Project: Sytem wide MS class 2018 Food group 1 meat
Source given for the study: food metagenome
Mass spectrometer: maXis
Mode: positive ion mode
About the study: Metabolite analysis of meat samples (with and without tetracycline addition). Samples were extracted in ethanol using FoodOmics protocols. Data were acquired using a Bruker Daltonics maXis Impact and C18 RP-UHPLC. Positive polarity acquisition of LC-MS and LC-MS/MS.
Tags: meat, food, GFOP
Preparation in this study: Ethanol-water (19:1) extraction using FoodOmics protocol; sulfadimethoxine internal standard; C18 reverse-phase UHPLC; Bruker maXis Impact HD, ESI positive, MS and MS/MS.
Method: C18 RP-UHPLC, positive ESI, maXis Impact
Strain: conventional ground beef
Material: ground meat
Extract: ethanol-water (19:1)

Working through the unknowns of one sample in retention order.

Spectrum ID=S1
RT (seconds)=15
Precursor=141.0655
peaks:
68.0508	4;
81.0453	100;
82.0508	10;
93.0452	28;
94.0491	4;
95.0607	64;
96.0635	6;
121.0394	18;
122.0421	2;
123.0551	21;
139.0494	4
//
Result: [M+H]+ of C6H8N2O2; best candidate, uncertain: imidazole propionate, O=C(O)CCc1c[nH]cn1. Class: Azoles. Confidence 0.69.
Possible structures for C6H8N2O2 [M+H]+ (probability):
- imidazole propionate, O=C(O)CCc1c[nH]cn1: 69%
- none of these: 31%
Fragment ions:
- m/z 123.0551 C6H7N2O+ (H2O lost)
- m/z 95.0607 C5H7N2+ (CH2O2 lost)
- m/z 93.0452 C5H5N2+ (CH4O2 lost)
- m/z 81.0453 C4H5N2+ (C2H4O2 lost)

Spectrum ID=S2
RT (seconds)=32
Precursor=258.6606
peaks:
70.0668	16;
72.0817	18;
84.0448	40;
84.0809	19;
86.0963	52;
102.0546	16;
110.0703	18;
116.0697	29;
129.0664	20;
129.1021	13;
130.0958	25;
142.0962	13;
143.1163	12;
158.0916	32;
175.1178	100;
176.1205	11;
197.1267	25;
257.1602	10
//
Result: Not annotated.

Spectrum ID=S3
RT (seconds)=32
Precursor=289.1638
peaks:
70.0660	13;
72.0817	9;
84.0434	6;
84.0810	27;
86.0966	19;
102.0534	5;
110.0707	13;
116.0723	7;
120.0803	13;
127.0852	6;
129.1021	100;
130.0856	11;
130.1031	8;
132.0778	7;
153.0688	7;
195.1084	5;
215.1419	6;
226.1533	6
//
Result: Low-mass fragments fit 120.0803 C8H10N+, 110.0707 C5H8N3+, 86.0966 C5H12N+, 84.0810 C5H10N+, 84.0434 C4H6NO+, 70.0660 C4H8N+.

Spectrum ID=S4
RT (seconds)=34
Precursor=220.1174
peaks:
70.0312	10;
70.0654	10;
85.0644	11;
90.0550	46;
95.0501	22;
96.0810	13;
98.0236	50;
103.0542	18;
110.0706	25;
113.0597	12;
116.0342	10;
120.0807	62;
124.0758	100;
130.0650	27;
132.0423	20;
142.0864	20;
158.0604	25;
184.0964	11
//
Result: Likely pantothenic acid, CC(C)(CO)C(O)C(=O)NCCC(=O)O (C9H17NO5, [M+H]+). Confidence 0.85.
Possible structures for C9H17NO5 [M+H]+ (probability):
- pantothenic acid, CC(C)(CO)C(O)C(=O)NCCC(=O)O: 85%
- none of these: 15%
Fragment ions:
- m/z 184.0964 C9H14NO3+ (2 H2O lost)
- m/z 142.0864 C7H12NO2+ (C2H6O3 lost)
- m/z 130.0650 C9H8N+ (H10O5 lost)
- m/z 124.0758 C7H10NO+ (C2H8O4 lost)
- m/z 120.0807 C8H10N+
- m/z 116.0342 C4H6NO3+
- m/z 113.0597 C6H9O2+
- m/z 103.0542 C8H7+
- m/z 98.0236 C4H4NO2+
- m/z 96.0810 C6H10N+
- m/z 90.0550 C3H8NO2+
- m/z 85.0644 C5H9O+
- m/z 70.0654 C4H8N+

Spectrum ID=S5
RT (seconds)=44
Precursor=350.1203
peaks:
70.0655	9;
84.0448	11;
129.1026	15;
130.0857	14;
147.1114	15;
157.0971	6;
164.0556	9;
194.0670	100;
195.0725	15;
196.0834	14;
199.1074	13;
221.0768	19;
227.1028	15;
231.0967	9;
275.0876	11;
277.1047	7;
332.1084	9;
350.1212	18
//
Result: Ion formula probably C13H16N7O5+. Confidence 0.65.
Fragment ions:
- m/z 350.1212 C13H16N7O5+ (precursor)
- m/z 332.1084 C13H14N7O4+ (H2O lost)
- m/z 277.1047 C11H13N6O3+ (C2H3NO2 lost)
- m/z 275.0876 C11H11N6O3+ (C2H5NO2 lost)
- m/z 221.0768 C8H9N6O2+
- m/z 196.0834 C7H10N5O2+
- m/z 194.0670 C7H8N5O2+
- m/z 157.0971 C7H13N2O2+
- m/z 130.0857 C6H12NO2+
- m/z 84.0448 C4H6NO+
- m/z 70.0655 C4H8N+

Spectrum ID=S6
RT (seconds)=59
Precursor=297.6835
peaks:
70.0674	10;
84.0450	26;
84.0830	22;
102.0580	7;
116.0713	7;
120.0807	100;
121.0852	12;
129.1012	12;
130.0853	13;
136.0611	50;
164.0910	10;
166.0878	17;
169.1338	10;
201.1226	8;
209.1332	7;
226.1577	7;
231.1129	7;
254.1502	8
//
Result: Low-mass fragments fit 84.0450 C4H6NO+.

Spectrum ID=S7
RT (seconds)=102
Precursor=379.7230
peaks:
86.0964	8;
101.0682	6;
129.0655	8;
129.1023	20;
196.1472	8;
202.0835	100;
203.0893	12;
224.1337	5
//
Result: Low-mass fragments fit 129.1023 C6H13N2O+, 129.0655 C5H9N2O2+, 86.0964 C5H12N+.

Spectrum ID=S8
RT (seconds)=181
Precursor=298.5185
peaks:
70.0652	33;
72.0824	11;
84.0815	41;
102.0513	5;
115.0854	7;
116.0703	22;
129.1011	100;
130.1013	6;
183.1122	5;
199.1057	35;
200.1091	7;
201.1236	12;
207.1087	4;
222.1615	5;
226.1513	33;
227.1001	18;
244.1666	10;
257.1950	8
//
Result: Low-mass fragments fit 84.0815 C5H10N+, 70.0652 C4H8N+.
